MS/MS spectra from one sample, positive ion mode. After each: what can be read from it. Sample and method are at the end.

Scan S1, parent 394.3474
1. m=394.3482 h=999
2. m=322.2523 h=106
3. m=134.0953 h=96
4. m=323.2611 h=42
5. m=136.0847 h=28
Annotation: [M+H]+ of C28H43N; best candidate, uncertain: DODPA, CC(C)(C)CC(C)(C)c1ccc(Nc2ccc(C(C)(C)CC(C)(C)C)cc2)cc1. Likely class: Benzene and substituted derivatives. Estimated probability 0.69. RT = 606 s.
Assigned peaks: 394.3482 C28H44N+ (precursor); 323.2611 C23H33N+•; 322.2523 C23H32N+ loss of C5H12
Ranked candidates for C28H43N [M+H]+: DODPA, CC(C)(C)CC(C)(C)c1ccc(Nc2ccc(C(C)(C)CC(C)(C)C)cc2)cc1: 69%; other: 31%

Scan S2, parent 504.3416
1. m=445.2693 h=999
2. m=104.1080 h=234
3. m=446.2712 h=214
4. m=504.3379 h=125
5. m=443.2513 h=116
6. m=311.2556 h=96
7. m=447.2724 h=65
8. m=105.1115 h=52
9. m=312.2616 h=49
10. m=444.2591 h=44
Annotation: Tentatively the lipid LPC O-16:0 (C24H52NO6P, [M+Na]+). Estimated probability 0.62. RT = 414 s.
Assigned peaks: 504.3379 C24H52NNaO6P+ (precursor); 445.2693 C21H43NaO6P+ loss of C3H9N; 311.2556 C17H36NaO3+ loss of C7H16NO3P; 104.1080 C5H14NO+

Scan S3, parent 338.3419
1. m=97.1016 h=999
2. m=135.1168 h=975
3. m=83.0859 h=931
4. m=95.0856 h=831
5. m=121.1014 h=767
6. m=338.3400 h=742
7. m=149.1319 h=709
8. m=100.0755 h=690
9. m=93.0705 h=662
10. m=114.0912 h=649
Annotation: Ion C22H44NO+, likely [M+H]+ of C22H43NO; structure open. Likely class: Fatty Acyls. Estimated probability 0.98. RT = 610 s.
Assigned peaks: 338.3400 C22H44NO+ (precursor); 149.1319 C11H17+ loss of C11H27NO; 135.1168 C10H15+; 121.1014 C9H13+; 114.0912 C6H12NO+; 100.0755 C5H10NO+; 97.1016 C7H13+; 95.0856 C7H11+; 93.0705 C7H9+; 83.0859 C6H11+

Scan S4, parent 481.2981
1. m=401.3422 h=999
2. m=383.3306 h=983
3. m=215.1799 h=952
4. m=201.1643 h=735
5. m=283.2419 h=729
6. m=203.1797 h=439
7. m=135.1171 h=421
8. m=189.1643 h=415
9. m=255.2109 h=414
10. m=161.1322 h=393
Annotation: Tentative composition C27H45O5S+. Likely class: Steroids and steroid derivatives. Estimated probability 0.67. RT = 372 s.
Assigned peaks: 401.3422 C27H45O2+ loss of SO3; 383.3306 C27H43O+ loss of H2O4S; 283.2419 C21H31+ loss of C6H14O5S; 255.2109 C19H27+; 215.1799 C16H23+; 203.1797 C15H23+; 201.1643 C15H21+; 189.1643 C14H21+; 161.1322 C12H17+; 135.1171 C10H15+

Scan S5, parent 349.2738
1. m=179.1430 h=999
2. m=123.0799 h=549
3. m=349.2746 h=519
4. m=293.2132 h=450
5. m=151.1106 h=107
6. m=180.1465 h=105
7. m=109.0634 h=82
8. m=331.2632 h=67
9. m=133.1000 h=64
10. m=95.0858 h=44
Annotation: Ion C22H37O3+, likely [M+H]+ of C22H36O3; structure open. This scan alone may not settle the call. Estimated probability 0.89. RT = 450 s.
Assigned peaks: 349.2746 C22H37O3+ (precursor); 331.2632 C22H35O2+ loss of H2O; 179.1430 C12H19O+ loss of C10H18O2; 123.0799 C8H11O+; 95.0858 C7H11+
Ranked candidates for C22H36O3 [M+H]+: 12,15-Epoxy-13,14-dimethyleicosa-10,12,14-trienoic acid, CCCCCc1oc(C=CCCCCCCCCC(=O)O)c(C)c1C: 45%; 10-(4-octylfuran-3-yl)dec-8-enoic acid, CCCCCCCCc1cocc1CC=CCCCCCCC(=O)O: 4%; other: 51%

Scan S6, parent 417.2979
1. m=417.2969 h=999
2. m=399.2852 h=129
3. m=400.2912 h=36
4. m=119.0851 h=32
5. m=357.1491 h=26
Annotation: Tentative composition C24H42NaO4+. RT = 430 s

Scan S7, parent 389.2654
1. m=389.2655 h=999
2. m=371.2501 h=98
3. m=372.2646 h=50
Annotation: Ion C22H38NaO4+, likely [M+Na]+ of C22H38O4; structure open. RT = 394 s

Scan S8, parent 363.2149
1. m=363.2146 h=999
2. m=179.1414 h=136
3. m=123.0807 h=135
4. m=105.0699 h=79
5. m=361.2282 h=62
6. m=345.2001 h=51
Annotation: Tentative composition C19H32NaO5+. This scan alone may not settle the call. Estimated probability 0.63. RT = 382 s.
Assigned peaks: 363.2146 C19H32NaO5+ (precursor); 179.1414 C10H20NaO+ loss of C9H12O4; 123.0807 C8H11O+; 105.0699 C8H9+

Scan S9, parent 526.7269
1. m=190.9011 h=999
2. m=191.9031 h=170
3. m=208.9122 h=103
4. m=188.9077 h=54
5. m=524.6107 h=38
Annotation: Reads as inorganic or metal-containing ion. Estimated probability 0.80. RT = 637 s

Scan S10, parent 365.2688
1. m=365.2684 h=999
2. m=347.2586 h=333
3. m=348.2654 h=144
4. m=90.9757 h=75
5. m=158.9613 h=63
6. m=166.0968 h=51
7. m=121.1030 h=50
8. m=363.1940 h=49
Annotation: Tentative composition C22H37O4+. Estimated probability 0.72. RT = 426 s.
Assigned peaks: 365.2684 C22H37O4+ (precursor); 348.2654 C22H36O3+•; 347.2586 C22H35O3+ loss of H2O
Ranked candidates for C22H36O4 [M+H]+: 2,4-dihydroxy-6-pentadecylbenzoic acid, CCCCCCCCCCCCCCCc1cc(O)cc(O)c1C(=O)O: 16%; other: 84%

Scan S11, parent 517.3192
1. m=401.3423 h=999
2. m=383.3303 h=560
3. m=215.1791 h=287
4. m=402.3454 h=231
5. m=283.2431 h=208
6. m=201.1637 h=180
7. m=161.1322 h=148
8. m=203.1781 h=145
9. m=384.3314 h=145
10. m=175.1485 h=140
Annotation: Ion C27H49O7S+, likely [M+H]+ of C27H48O7S; structure open. RT = 373 s

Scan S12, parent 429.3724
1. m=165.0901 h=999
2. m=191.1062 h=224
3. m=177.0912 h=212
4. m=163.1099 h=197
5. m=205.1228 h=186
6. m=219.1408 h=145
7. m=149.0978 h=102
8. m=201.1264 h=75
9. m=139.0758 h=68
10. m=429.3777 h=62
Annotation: Ion formula C29H49O2+; adduct and structure open. Likely class: Prenol lipids. This scan alone may not settle the call. Estimated probability 0.94. RT = 617 s.
Assigned peaks: 429.3777 C29H49O2+ (precursor); 205.1228 C13H17O2+; 191.1062 C12H15O2+; 177.0912 C11H13O2+; 165.0901 C10H13O2+; 139.0758 C8H11O2+
Ranked candidates for C29H48O2 [M+H]+: C=C(C)CCCC(C)CCCC(C)CCCC1(C)CCc2c(C)c(O)c(C)c(C)c2O1: 30%; C=C(C)C(CCC(C)CCCC(C)C)CCC1(C)CCc2c(C)c(O)c(C)c(C)c2O1: 3%; other: 67%

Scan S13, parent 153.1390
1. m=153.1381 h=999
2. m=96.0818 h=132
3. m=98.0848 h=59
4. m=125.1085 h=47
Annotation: Tentative composition C9H17N2+. This scan alone may not settle the call. Estimated probability 0.72. RT = 594 s.
Assigned peaks: 153.1381 C9H17N2+ (precursor); 96.0818 C6H10N+ loss of C3H7N

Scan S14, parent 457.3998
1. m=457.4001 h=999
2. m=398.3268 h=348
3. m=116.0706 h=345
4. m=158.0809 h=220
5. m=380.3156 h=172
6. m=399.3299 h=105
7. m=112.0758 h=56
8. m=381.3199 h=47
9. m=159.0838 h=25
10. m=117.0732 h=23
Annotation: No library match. Tentative formulas, best first: C26H53N2O4+, score 0.58. If right, neutral C26H52N2O4, [M+H]+. Assuming C26H53N2O4+: peaks explained: 398.3268 C23H44NO4+, 380.3156 C23H42NO3+, 158.0809 C7H12NO3+, 116.0706 C5H10NO2+, 112.0758 C6H10NO+. Losses from the precursor: C3H9N to 398.3268. RT = 378 s

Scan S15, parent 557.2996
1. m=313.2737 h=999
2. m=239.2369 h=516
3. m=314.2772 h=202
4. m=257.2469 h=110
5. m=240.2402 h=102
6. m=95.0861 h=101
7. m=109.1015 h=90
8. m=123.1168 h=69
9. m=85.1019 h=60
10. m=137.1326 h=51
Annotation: Tentatively the lipid SQMG 16:0 (C25H48O11S, [M+H]+). Estimated probability 0.66. RT = 439 s.
Assigned peaks: 313.2737 C19H37O3+; 257.2469 C16H33O2+; 239.2369 C16H31O+; 137.1326 C10H17+; 123.1168 C9H15+; 109.1015 C8H13+; 95.0861 C7H11+; 85.1019 C6H13+

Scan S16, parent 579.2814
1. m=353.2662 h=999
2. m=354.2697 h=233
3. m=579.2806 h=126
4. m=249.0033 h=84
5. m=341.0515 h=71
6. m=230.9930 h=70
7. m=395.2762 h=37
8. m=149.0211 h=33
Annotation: Probably SQMG 16:0, C25H48O11S, as [M+Na]+. Estimated probability 0.75. RT = 438 s.
Assigned peaks: 579.2806 C25H48NaO11S+ (precursor); 353.2662 C19H38NaO4+; 341.0515 C9H18NaO10S+

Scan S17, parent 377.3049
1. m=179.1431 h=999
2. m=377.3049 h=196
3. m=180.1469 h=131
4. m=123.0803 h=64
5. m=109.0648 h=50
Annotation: Ion C24H41O3+, likely [M+H]+ of C24H40O3; structure open. Estimated probability 0.83. RT = 482 s.
Assigned peaks: 377.3049 C24H41O3+ (precursor); 179.1431 C12H19O+ loss of C12H22O2; 123.0803 C8H11O+; 109.0648 C7H9O+
Ranked candidates for C24H40O3 [M+H]+: CCCCCc1oc(C=CCCCCCCCCCCC(=O)O)c(C)c1C (in silico): 14%; other: 86%

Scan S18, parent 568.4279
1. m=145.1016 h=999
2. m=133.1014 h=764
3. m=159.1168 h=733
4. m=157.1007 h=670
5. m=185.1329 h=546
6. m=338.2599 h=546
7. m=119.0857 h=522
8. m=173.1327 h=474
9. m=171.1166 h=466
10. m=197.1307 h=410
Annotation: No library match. No formula scored well. Small ions: 173.1327 C13H17+, 171.1166 C13H15+, 159.1168 C12H15+, 157.1007 C12H13+, 145.1016 C11H13+, 133.1014 C10H13+, 119.0857 C9H11+. RT = 583 s

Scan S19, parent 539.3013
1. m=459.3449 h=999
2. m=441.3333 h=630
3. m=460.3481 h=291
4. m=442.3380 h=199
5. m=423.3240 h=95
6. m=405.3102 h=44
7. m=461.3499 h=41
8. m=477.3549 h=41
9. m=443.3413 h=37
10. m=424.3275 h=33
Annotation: Ion C27H48NaO7S+, likely [M+Na]+ of C27H48O7S; structure open. Likely class: Steroids and steroid derivatives. This scan alone may not settle the call. Estimated probability 0.91. RT = 372 s.
Assigned peaks: 459.3449 C27H48NaO4+ loss of SO3; 441.3333 C27H46NaO3+ loss of H2O4S

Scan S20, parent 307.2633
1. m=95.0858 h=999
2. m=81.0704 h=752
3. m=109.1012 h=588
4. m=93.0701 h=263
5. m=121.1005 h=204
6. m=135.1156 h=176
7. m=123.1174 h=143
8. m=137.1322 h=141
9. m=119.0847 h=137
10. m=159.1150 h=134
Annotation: Ion C20H35O2+, likely [M+H]+ of C20H34O2; structure open. Likely class: Fatty Acyls. Estimated probability 0.95. RT = 509 s.
Assigned peaks: 137.1322 C10H17+ loss of C10H18O2; 123.1174 C9H15+ loss of C11H20O2; 121.1005 C9H13+ loss of C11H22O2; 119.0847 C9H11+ loss of C11H24O2; 109.1012 C8H13+ loss of C12H22O2; 95.0858 C7H11+; 93.0701 C7H9+; 81.0704 C6H9+

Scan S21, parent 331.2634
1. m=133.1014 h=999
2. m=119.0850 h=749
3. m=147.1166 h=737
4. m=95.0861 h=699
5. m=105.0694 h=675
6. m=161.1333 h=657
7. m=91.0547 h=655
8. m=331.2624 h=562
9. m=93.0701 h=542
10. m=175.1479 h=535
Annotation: Tentatively the lipid FA 22:4;O (C22H36O3, [M+H-H2O]+). Estimated probability 0.82. RT = 500 s.
Assigned peaks: 331.2624 C22H35O2+ (precursor); 175.1479 C13H19+ loss of C9H16O2; 161.1333 C12H17+ loss of C10H18O2; 147.1166 C11H15+ loss of C11H20O2; 133.1014 C10H13+ loss of C12H22O2; 119.0850 C9H11+; 105.0694 C8H9+; 95.0861 C7H11+; 93.0701 C7H9+; 91.0547 C7H7+

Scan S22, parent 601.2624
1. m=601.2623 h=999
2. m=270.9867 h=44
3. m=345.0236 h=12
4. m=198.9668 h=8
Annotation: Tentative composition C30H42NaO11+. This scan alone may not settle the call. Estimated probability 0.84. RT = 440 s

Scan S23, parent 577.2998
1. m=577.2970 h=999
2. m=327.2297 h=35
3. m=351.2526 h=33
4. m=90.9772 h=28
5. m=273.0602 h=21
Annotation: Tentative composition C29H46NaO10+. This scan alone may not settle the call. Estimated probability 0.69. RT = 416 s.
Assigned peaks: 577.2970 C29H46NaO10+ (precursor); 351.2526 C21H35O4+; 327.2297 C20H32NaO2+; 273.0602 C11H13O8+

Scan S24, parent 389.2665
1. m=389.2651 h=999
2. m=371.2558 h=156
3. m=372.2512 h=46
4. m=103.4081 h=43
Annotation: Tentative composition C22H38NaO4+. Estimated probability 0.69. RT = 396 s.
Assigned peaks: 389.2651 C22H38NaO4+ (precursor); 371.2558 C22H36NaO3+ loss of H2O

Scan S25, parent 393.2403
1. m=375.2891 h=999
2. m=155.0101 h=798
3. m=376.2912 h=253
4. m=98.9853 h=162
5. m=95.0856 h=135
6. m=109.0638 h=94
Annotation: Ion formula C19H38O6P+; adduct and structure open. This scan alone may not settle the call. RT = 458 s

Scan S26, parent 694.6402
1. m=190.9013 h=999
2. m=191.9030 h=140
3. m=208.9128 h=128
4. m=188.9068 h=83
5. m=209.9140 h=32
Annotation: Reads as inorganic or metal-containing ion. Estimated probability 0.80. RT = 630 s

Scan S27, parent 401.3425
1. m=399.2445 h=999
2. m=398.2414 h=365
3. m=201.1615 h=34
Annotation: Tentative composition C27H45O2+. This scan alone may not settle the call. Much of the strong signal is not assigned to this ion. RT = 375 s

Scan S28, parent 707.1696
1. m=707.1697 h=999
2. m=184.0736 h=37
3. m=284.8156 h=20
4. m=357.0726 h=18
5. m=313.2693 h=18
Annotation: Reads as siloxane background ion. This scan alone may not settle the call. Estimated probability 0.93. RT = 590 s

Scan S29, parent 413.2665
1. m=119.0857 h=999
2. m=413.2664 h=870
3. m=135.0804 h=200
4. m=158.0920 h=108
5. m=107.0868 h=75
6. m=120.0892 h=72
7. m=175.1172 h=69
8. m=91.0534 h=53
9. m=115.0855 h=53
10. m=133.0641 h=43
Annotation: Tentatively 7alpha-hydroxy-3-oxo-5beta-cholan-24-oate, CC(CCC(=O)O)C1CCC2C3C(O)CC4CC(=O)CCC4(C)C3CCC12C or a related isomer (C24H38O4, [M+Na]+). Estimated probability 0.55. RT = 373 s.
Assigned peaks: 413.2664 C24H38NaO4+ (precursor); 135.0804 C9H11O+; 133.0641 C9H9O+; 119.0857 C9H11+; 91.0534 C7H7+
Ranked candidates for C24H38O4 [M+Na]+: 7alpha-hydroxy-3-oxo-5beta-cholan-24-oate, CC(CCC(=O)O)C1CCC2C3C(O)CC4CC(=O)CCC4(C)C3CCC12C: 26%; CC(CCC(=O)O)C1CCC2C3CC(=O)C4CC(O)CCC4(C)C3CCC12C: 17%; Apocholic acid, CC(CCC(=O)O)C1CCC2=C3CCC4CC(O)CCC4(C)C3CC(O)C21C: 13%; 3beta-Hydroxy-11-oxo-5beta-cholan-24-oic Acid, CC(CCC(=O)O)C1CCC2C3CCC4CC(O)CCC4(C)C3C(=O)CC12C: 7%; other: 37%

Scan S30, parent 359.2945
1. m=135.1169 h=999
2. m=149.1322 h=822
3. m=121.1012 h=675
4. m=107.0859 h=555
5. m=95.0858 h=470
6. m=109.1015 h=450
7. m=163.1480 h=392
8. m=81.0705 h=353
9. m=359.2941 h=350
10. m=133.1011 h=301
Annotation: [M+H-H2O]+ of C24H40O3; best candidate, uncertain: Lithocholic acid, CC(CCC(=O)O)C1CCC2C3CCC4CC(O)CCC4(C)C3CCC12C. Likely class: Steroids and steroid derivatives. Estimated probability 0.60. RT = 443 s.
Assigned peaks: 359.2941 C24H39O2+ (precursor); 163.1480 C12H19+ loss of C12H20O2; 149.1322 C11H17+; 135.1169 C10H15+; 133.1011 C10H13+; 121.1012 C9H13+; 109.1015 C8H13+; 107.0859 C8H11+; 95.0858 C7H11+; 81.0705 C6H9+
Ranked candidates for C24H40O3 [M+H-H2O]+: Lithocholic acid, CC(CCC(=O)O)C1CCC2C3CCC4CC(O)CCC4(C)C3CCC12C: 60%; CC(CCC(=O)O)C1CCC2C3CCC4CCCC(O)C4(C)C3CCC12C: 4%; 7alpha-Hydroxy-5beta-cholan-24-oic Acid, CC(CCC(=O)O)C1CCC2C3C(O)CC4CCCCC4(C)C3CCC12C: 3%; other: 33%

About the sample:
Source: Kyphosus hawaiiensis
Instrument: maXis
Preparation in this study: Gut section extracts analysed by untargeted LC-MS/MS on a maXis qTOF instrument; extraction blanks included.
Treatment: Gracilaria diet
Setting: farmed
Material: gut (foregut or midgut)
Study: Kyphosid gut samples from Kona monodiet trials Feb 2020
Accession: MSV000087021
